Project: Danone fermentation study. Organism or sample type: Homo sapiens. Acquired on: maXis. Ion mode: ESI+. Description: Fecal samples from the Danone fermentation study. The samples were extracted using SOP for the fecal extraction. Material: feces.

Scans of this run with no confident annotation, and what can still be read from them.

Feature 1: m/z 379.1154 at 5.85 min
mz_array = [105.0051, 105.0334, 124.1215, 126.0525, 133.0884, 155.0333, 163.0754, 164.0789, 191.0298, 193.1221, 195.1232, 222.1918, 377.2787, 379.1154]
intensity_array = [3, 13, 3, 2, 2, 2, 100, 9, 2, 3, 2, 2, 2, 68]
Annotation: Tentative composition C20H20NaO6+. A better scan would help confirm this. Confidence 0.81.

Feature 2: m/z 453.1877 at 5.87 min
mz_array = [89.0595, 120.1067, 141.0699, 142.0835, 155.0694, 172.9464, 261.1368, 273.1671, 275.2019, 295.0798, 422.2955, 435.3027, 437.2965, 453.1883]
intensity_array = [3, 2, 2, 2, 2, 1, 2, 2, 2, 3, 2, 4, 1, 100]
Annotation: Tentative composition C24H30NaO7+.

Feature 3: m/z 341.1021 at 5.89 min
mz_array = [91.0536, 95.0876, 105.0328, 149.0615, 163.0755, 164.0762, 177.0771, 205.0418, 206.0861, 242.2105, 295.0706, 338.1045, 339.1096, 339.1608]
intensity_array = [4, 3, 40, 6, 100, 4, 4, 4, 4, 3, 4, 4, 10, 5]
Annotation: Tentative composition C19H17O6+. A better scan would help confirm this. Confidence 0.84.

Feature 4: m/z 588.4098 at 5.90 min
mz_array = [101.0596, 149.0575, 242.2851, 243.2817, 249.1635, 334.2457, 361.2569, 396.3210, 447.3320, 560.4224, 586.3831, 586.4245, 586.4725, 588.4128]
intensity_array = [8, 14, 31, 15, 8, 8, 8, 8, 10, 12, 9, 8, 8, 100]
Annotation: Tentative composition C30H55N5NaO5+. Another ion of the same compound would help confirm this.

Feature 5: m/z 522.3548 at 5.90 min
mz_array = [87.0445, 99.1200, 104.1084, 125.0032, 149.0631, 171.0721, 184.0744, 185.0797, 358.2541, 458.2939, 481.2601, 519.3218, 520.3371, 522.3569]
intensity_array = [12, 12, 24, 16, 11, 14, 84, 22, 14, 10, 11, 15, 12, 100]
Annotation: Ion formula C26H53NO7P+; adduct and structure open.

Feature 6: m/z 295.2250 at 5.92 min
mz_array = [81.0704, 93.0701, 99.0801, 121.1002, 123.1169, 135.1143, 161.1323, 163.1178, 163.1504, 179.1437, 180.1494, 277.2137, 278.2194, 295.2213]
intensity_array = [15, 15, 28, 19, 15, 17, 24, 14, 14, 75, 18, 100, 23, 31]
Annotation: Losses from the precursor: H2O to 277.2137. Ion formula C18H31O3+; adduct and structure open. A better scan would help confirm this.

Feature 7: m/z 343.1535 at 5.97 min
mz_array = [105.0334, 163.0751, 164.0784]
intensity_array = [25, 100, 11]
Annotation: [M+H]+ of C20H22O5; probably Di(propylene glycol) dibenzoate, CC(COCC(C)OC(=O)c1ccccc1)OC(=O)c1ccccc1 or a near isomer. Class: Benzene and substituted derivatives. Confidence 0.84.
Candidates for C20H22O5 [M+H]+, with the chance of each: Di(propylene glycol) dibenzoate, CC(COCC(C)OC(=O)c1ccccc1)OC(=O)c1ccccc1: 0.34; 2-(2-benzoyloxypropoxy)propyl benzoate, CC(COC(=O)c1ccccc1)OCC(C)OC(=O)c1ccccc1: 0.11; 3-(3-benzoyloxypropoxy)propyl benzoate, O=C(OCCCOCCCOC(=O)c1ccccc1)c1ccccc1: 0.10; 2-(1-benzoyloxypropan-2-yloxy)propyl benzoate, CC(COC(=O)c1ccccc1)OC(C)COC(=O)c1ccccc1: 0.09; something else: 0.36

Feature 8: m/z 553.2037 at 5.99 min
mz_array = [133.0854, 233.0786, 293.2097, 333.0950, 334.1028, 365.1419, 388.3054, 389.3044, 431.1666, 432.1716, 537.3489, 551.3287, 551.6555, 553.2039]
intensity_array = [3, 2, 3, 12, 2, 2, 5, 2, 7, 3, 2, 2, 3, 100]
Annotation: Tentative composition C28H34NaO10+. Confidence 0.63.
Candidates for C28H34O10 [M+Na]+, with the chance of each: CC(=O)OCC12C(OC(C)=O)CCC(C)C13OC(C)(C)C(C(=O)C2OC(=O)c1ccccc1)C3OC(C)=O: 0.20; something else: 0.80

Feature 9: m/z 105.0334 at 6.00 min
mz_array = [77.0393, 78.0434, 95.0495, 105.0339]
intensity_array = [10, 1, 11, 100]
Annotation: Losses from the precursor: CO to 77.0393. Ion formula C7H5O+; adduct and structure open. A better scan would help confirm this.

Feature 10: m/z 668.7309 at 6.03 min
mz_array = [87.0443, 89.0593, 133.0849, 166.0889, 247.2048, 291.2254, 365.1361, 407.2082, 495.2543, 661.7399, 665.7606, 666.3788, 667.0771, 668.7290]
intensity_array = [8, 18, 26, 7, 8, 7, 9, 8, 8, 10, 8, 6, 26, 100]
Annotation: Small ions: 89.0593 C4H9O2+, 87.0443 C4H7O2+. Formula: undetermined. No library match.

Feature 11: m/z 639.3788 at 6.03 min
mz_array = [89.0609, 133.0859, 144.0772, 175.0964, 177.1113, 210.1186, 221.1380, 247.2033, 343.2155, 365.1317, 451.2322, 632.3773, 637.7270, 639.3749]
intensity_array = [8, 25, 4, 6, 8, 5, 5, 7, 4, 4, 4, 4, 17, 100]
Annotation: Small ions: 133.0859 C6H13O3+. Formula: undetermined. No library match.

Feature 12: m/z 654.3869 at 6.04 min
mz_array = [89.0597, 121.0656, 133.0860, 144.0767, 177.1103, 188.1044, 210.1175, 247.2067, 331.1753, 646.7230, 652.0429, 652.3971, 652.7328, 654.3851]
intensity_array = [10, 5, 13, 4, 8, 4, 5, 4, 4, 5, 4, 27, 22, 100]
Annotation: Small ions: 133.0860 C6H13O3+, 121.0656 C8H9O+, 89.0597 C4H9O2+. Formula: undetermined. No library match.

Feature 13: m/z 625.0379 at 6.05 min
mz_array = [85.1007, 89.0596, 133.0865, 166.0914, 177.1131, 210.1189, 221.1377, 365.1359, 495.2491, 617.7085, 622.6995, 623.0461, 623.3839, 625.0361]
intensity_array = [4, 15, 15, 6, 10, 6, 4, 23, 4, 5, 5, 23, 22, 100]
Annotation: Small ions: 133.0865 C6H13O3+, 89.0596 C4H9O2+, 85.1007 C6H13+. Formula: undetermined. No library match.

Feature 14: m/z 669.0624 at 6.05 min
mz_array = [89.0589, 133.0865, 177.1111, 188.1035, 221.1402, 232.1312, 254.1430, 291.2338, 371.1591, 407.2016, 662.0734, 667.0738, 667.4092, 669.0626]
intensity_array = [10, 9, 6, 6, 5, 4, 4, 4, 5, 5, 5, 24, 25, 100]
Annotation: Small ions: 133.0865 C6H13O3+, 89.0589 C4H9O2+. Formula: undetermined. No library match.

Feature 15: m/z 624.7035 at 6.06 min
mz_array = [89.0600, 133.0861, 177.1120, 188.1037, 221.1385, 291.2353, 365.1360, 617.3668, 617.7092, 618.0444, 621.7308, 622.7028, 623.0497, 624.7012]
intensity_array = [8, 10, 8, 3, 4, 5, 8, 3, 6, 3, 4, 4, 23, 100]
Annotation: Small ions: 133.0861 C6H13O3+, 89.0600 C4H9O2+. Formula: undetermined. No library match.
